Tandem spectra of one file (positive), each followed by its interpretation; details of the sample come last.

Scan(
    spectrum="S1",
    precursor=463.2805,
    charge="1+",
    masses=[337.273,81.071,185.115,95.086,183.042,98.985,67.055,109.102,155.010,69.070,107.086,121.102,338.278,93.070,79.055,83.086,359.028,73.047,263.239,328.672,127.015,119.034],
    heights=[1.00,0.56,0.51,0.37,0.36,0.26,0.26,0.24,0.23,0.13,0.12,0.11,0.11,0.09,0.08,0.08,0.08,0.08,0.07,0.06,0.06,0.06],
    ann=["C21H37O3+","C6H9+","","C7H11+","C5H12O5P+","H4O4P+","C5H7+","C8H13+","C3H8O5P+","C5H9+","C8H11+","C9H13+","","C7H9+","C6H7+","C6H11+","","","","","C2H8O4P+","C4H7O4+"]
)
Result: [M+H]+ of C23H43O7P; a weak lead is CCCCCC=CCC=CCCCCCCCC(=O)OCC(O)COP(=O)(O)OCC or something close to it. It comes off at 839 s.
Candidates for C23H43O7P [M+H]+, with the chance of each: CCCCCC=CCC=CCCCCCCCC(=O)OCC(O)COP(=O)(O)OCC: 0.30; CCCCCC=CCC=CCCCCCCCC(=O)OC(CO)COP(=O)(O)OCC (in silico): 0.03; none of these: 0.67

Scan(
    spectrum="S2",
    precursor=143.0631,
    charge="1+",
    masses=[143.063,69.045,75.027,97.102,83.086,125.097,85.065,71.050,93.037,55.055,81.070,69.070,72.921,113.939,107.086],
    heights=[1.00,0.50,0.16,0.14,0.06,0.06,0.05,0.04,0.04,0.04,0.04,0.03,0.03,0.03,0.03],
    ann=["precursor","C3H5N2+ (loss of C3H6S)","C3H7S+ (loss of C3H4N2)","","C6H11+ (loss of N2S)","","","","","C4H7+ (loss of C2H4N2S)","C6H9+ (loss of H2N2S)","C5H9+ (loss of CH2N2S)","","",""]
)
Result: C6H11N2S+; most likely C6H10N2S as [M+H]+. No structure assigned. This scan alone may not settle the call. It comes off at 841 s.
Candidates for C6H10N2S [M+H]+, with the chance of each: 3-imidazol-1-ylpropane-1-thiol, SCCCn1ccnc1: 0.39; none of these: 0.61

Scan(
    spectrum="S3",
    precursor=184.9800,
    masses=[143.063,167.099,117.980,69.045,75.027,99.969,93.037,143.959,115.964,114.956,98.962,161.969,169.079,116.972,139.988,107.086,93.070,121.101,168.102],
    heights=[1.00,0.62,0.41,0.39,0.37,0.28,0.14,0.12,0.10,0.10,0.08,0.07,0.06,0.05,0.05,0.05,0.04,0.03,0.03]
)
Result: Likely inorganic or metal-containing ion. This scan alone may not settle the call. It comes off at 846 s.

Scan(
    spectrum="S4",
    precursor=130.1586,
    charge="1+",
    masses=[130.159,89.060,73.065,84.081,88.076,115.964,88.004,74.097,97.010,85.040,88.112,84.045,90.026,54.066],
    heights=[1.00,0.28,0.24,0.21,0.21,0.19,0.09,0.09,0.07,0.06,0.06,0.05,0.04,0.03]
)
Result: Composition C8H20N+; not identified further. It comes off at 844 s.

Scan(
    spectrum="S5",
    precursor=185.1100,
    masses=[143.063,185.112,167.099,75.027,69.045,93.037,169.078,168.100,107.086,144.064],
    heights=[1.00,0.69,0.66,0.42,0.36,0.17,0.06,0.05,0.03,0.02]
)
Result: Losses from the precursor: H2O to 167.099, C3H6 to 143.063. Small ions: 69.045 C3H5N2+. No confident formula. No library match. It comes off at 842 s.

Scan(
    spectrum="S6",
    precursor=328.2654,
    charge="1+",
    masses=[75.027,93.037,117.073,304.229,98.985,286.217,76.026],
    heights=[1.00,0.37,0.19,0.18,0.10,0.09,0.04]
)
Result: Formula candidates: C19H38NOS+ (59% of fragment height). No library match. It comes off at 839 s.

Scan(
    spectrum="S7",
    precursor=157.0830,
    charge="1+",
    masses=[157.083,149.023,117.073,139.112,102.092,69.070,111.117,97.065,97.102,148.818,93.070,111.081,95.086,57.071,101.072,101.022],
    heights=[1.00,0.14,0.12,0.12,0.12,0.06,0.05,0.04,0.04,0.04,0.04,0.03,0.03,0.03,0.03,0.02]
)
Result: Composition C6H14NaO3+; not identified further. This ion alone may not settle the call. It comes off at 841 s.

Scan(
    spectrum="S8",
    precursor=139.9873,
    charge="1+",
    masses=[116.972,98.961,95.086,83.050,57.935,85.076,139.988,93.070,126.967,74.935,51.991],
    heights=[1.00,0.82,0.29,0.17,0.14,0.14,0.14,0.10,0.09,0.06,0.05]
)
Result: No confident formula. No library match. It comes off at 846 s.

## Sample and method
Listed for the study as a whole: Bacteria, Fungi
MS platform: Q Exactive Plus
Study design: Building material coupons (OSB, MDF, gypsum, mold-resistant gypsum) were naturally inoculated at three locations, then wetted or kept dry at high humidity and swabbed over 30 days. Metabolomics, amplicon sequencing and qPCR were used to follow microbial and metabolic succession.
Material: building material coupon swab
Setting: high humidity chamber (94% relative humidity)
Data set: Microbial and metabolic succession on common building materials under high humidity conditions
Keywords: metabolomics, built environment
MassIVE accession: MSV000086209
